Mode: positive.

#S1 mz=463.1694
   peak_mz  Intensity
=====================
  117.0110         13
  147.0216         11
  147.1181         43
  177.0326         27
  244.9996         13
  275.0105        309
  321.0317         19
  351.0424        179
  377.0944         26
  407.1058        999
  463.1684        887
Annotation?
Precursor loses C4H8 to 407.1058. Ranked ion formulas (unconfirmed): C20H33O8P2+ (100% of fragment height). tR 293 s.

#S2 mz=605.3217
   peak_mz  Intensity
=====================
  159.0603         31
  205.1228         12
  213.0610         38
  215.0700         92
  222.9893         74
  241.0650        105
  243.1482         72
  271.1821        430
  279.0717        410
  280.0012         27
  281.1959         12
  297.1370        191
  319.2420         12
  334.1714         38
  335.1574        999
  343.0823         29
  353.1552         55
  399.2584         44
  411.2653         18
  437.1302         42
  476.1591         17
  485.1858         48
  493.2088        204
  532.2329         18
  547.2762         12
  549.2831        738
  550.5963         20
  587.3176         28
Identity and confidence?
Composition C33H51O6P2+; not identified further. This scan alone may not settle the call. tR 309 s.

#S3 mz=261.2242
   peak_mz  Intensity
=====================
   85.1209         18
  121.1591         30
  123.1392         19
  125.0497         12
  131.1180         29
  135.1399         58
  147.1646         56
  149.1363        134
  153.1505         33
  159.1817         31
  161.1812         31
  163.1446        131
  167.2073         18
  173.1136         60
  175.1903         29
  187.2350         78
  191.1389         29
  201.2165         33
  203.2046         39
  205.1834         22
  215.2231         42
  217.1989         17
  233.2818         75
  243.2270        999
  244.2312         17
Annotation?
Composition C18H29O+; not identified further. This scan alone may not settle the call. Some main peaks are unassigned, so the spectrum may be mixed. tR 413 s.

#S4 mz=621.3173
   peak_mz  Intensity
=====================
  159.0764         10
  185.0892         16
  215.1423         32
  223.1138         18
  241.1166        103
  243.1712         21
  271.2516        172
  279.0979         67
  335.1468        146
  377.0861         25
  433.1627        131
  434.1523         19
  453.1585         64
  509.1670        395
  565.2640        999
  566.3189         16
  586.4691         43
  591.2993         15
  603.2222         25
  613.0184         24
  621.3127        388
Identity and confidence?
Composition C33H51O7P2+; not identified further. This scan alone may not settle the call. tR 296 s.

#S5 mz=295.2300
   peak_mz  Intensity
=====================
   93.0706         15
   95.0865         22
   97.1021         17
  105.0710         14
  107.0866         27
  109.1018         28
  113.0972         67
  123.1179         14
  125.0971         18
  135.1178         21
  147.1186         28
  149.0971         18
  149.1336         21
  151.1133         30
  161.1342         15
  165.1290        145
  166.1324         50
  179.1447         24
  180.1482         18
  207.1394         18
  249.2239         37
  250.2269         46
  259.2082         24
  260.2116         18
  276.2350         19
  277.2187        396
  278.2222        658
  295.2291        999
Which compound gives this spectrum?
C18H31O3+; most likely C18H30O3 as [M+H]+. No structure assigned. tR 310 s.

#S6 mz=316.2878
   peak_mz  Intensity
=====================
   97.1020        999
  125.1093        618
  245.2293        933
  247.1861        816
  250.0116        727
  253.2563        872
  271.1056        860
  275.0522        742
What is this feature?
Composition C18H38NO3+; not identified further. tR 369 s.

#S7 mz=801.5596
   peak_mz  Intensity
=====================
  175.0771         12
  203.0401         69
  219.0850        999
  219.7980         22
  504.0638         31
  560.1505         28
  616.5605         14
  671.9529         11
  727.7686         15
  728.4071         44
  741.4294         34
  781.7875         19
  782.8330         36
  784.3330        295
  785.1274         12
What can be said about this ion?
Tentative composition C48H73N4O6+. This scan alone may not settle the call. tR 380 s.

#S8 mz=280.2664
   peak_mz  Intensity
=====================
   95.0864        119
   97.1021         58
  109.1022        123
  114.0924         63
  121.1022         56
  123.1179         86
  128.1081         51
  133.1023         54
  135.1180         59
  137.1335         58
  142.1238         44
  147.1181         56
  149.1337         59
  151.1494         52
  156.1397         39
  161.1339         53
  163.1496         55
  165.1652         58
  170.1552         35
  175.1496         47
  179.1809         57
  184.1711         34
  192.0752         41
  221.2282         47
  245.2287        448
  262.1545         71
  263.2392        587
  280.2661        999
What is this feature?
Likely the lipid FA 18:2 amide (C18H33NO, [M+H]+). tR 378 s.
Fragment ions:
  m/z 280.2661 precursor
  m/z 263.2392 C18H31O+ (NH3 lost)
  m/z 245.2287 C18H29+ (H2O + NH3 lost)
  m/z 221.2282 C16H29+ (C2H5NO lost)
  m/z 184.1711 C11H22NO+ (C7H12 lost)
  m/z 179.1809 C13H23+ (C5H11NO lost)
  m/z 170.1552 C10H20NO+ (C8H14 lost)
  m/z 165.1652 C12H21+ (C6H13NO lost)
  m/z 163.1496 C12H19+ (C6H15NO lost)
  m/z 156.1397 C9H18NO+ (C9H16 lost)
  m/z 151.1494 C11H19+ (C7H15NO lost)
  m/z 149.1337 C11H17+ (C7H17NO lost)
  m/z 147.1181 C11H15+ (C7H19NO lost)
  m/z 142.1238 C8H16NO+ (C10H18 lost)
  m/z 137.1335 C10H17+ (C8H17NO lost)
  m/z 135.1180 C10H15+ (C8H19NO lost)
  m/z 133.1023 C10H13+ (C8H21NO lost)
  m/z 128.1081 C7H14NO+ (C11H20 lost)
  m/z 123.1179 C9H15+ (C9H19NO lost)
  m/z 121.1022 C9H13+ (C9H21NO lost)
  m/z 114.0924 C6H12NO+ (C12H22 lost)
  m/z 109.1022 C8H13+ (C10H21NO lost)
  m/z 97.1021 C7H13+ (C11H21NO lost)
  m/z 95.0864 C7H11+ (C11H23NO lost)

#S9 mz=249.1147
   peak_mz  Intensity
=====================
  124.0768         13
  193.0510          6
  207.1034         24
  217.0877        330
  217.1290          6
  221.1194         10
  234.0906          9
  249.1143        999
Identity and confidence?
Tentative composition C14H17O4+. tR 396 s.
Fragment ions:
  m/z 249.1143 precursor
  m/z 217.0877 C13H13O3+ (CH4O lost)
  m/z 207.1034 C12H15O3+ (C2H2O lost)

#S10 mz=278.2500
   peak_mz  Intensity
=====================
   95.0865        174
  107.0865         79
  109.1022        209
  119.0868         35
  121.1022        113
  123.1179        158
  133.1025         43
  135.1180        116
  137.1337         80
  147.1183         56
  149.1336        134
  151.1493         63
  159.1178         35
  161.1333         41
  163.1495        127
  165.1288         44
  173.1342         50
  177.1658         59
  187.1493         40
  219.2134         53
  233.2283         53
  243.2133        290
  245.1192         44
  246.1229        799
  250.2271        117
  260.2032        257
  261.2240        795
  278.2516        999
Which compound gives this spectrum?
Composition C18H32NO+; not identified further. tR 333 s.
Fragment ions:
  m/z 278.2516 precursor
  m/z 261.2240 C18H29O+ (NH3 lost)
  m/z 243.2133 C18H27+ (H2O + NH3 lost)
  m/z 233.2283 C17H29+ (CH3NO lost)
  m/z 219.2134 C16H27+ (C2H5NO lost)
  m/z 177.1658 C13H21+ (C5H11NO lost)
  m/z 165.1288 C11H17O+ (C7H15N lost)
  m/z 163.1495 C12H19+ (C6H13NO lost)
  m/z 161.1333 C12H17+ (C6H15NO lost)
  m/z 151.1493 C11H19+ (C7H13NO lost)
  m/z 149.1336 C11H17+ (C7H15NO lost)
  m/z 147.1183 C11H15+ (C7H17NO lost)
  m/z 137.1337 C10H17+ (C8H15NO lost)
  m/z 135.1180 C10H15+ (C8H17NO lost)
  m/z 133.1025 C10H13+ (C8H19NO lost)
  m/z 123.1179 C9H15+ (C9H17NO lost)
  m/z 121.1022 C9H13+ (C9H19NO lost)
  m/z 119.0868 C9H11+ (C9H21NO lost)
  m/z 109.1022 C8H13+ (C10H19NO lost)
  m/z 107.0865 C8H11+ (C10H21NO lost)
  m/z 95.0865 C7H11+ (C11H21NO lost)

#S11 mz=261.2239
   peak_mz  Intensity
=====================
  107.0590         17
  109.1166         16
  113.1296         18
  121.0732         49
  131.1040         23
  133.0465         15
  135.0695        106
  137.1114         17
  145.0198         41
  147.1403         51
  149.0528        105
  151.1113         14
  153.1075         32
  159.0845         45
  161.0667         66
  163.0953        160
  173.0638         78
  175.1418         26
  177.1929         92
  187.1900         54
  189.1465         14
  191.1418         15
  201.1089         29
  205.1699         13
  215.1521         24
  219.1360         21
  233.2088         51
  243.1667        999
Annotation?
Composition C18H29O+; not identified further. This scan alone may not settle the call. Some main peaks are unassigned, so the spectrum may be mixed. tR 347 s.

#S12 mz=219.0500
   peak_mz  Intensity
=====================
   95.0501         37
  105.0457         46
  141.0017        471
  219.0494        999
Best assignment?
Likely Diphenylsulfone, O=S(=O)(c1ccccc1)c1ccccc1 or a close isomer (C12H10O2S, [M+H]+). Likely class: Benzene and substituted derivatives. tR 389 s.
Ranked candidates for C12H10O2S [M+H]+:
  Diphenylsulfone, O=S(=O)(c1ccccc1)c1ccccc1: 46%
  other: 54%
Fragment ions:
  m/z 219.0494 precursor
  m/z 141.0017 C6H5O2S+ (C6H6 lost)
  m/z 95.0501 C6H7O+ (C6H4OS lost)

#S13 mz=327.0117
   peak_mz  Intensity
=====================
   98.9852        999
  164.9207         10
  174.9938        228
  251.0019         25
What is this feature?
Tentative composition C9H19Cl3O4P+. tR 260 s.

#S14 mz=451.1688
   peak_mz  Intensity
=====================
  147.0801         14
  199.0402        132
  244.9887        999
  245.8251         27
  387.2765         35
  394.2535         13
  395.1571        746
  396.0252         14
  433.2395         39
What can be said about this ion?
Tentatively Suvorexant, Cc1ccc(-n2nccn2)c(C(=O)N2CCN(c3nc4cc(Cl)ccc4o3)CCC2C)c1 (C23H23ClN6O2, [M+H]+). tR 338 s.
Fragment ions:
  m/z 199.0402 C7H8ClN4O+

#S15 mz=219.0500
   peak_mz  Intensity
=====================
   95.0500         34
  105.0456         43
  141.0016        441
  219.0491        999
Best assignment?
Likely Diphenylsulfone, O=S(=O)(c1ccccc1)c1ccccc1 or a close isomer (C12H10O2S, [M+H]+). Likely class: Benzene and substituted derivatives. tR 325 s.
Ranked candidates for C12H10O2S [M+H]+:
  Diphenylsulfone, O=S(=O)(c1ccccc1)c1ccccc1: 46%
  other: 54%
Fragment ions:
  m/z 219.0491 precursor
  m/z 141.0016 C6H5O2S+ (C6H6 lost)
  m/z 95.0500 C6H7O+ (C6H4OS lost)

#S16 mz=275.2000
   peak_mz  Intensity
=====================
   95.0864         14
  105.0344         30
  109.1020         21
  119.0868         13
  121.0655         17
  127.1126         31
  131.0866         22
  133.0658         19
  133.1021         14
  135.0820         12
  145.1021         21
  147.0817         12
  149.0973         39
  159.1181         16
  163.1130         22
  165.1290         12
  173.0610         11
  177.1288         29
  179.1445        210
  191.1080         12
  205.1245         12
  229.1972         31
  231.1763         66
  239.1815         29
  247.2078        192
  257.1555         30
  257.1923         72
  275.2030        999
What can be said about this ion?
Tentative composition C18H27O2+. tR 324 s.
Fragment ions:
  m/z 275.2030 precursor
  m/z 257.1923 C18H25O+ (H2O lost)
  m/z 247.2078 C17H27O+ (CO lost)
  m/z 239.1815 C18H23+ (2 H2O lost)
  m/z 231.1763 C16H23O+ (C2H4O lost)
  m/z 229.1972 C17H25+ (CH2O2 lost)
  m/z 205.1245 C13H17O2+ (C5H10 lost)
  m/z 191.1080 C12H15O2+ (C6H12 lost)
  m/z 179.1445 C12H19O+ (C6H8O lost)
  m/z 177.1288 C12H17O+ (C6H10O lost)
  m/z 165.1290 C11H17O+ (C7H10O lost)
  m/z 163.1130 C11H15O+ (C7H12O lost)
  m/z 159.1181 C12H15+ (C6H12O2 lost)
  m/z 149.0973 C10H13O+ (C8H14O lost)
  m/z 147.0817 C10H11O+ (C8H16O lost)
  m/z 145.1021 C11H13+ (C7H14O2 lost)
  m/z 135.0820 C9H11O+ (C9H16O lost)
  m/z 133.1021 C10H13+ (C8H14O2 lost)
  m/z 133.0658 C9H9O+ (C9H18O lost)
  m/z 131.0866 C10H11+ (C8H16O2 lost)
  m/z 127.1126 C8H15O+ (C10H12O lost)
  m/z 121.0655 C8H9O+ (C10H18O lost)
  m/z 119.0868 C9H11+ (C9H16O2 lost)
  m/z 109.1020 C8H13+ (C10H14O2 lost)
  m/z 105.0344 C7H5O+ (C11H22O lost)
  m/z 95.0864 C7H11+ (C11H16O2 lost)

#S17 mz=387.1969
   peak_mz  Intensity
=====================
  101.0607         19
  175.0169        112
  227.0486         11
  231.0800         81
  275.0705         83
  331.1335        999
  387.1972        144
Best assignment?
Precursor loses C4H8 to 331.1335. Ranked ion formulas (unconfirmed): C19H32O6P+ (100% of fragment height). tR 353 s.

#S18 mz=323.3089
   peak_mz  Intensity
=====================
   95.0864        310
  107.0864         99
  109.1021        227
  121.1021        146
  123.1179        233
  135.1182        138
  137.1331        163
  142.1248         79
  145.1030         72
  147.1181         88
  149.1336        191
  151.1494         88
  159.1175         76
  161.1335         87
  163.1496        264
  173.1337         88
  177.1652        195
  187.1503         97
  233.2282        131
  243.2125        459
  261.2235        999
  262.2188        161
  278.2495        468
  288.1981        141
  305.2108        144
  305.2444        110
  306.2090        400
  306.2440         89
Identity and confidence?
Precursor loses C2H7N to 278.2495. Low-mass fragments fit 163.1496 C12H19+, 151.1494 C11H19+, 135.1182 C10H15+, 123.1179 C9H15+, 121.1021 C9H13+, 109.1021 C8H13+, 107.0864 C8H11+, 95.0864 C7H11+. Ranked ion formulas (unconfirmed): C20H39N2O+ (57% of fragment height). tR 358 s.

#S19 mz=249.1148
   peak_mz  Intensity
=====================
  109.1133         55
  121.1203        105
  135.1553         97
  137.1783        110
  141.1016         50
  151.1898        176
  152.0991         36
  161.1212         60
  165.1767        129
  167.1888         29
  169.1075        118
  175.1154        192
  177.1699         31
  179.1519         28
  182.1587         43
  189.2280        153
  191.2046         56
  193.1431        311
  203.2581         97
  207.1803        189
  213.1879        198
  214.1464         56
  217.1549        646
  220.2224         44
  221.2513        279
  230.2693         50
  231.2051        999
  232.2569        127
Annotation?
Tentative composition C14H17O4+. This scan alone may not settle the call. Some main peaks are unassigned, so the spectrum may be mixed. tR 335 s.

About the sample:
Organism: Mus musculus
Instrument: LTQ Orbitrap Velos
Preparation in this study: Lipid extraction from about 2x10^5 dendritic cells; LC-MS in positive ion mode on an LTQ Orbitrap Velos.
Material: dendritic cells
Time: 24 h
Method: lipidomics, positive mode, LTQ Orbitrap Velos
Treatment: West Nile virus wild type (WNV-NY)
Dataset: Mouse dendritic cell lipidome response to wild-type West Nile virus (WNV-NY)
Tags: omics, proteomics, West Nile virus
MassIVE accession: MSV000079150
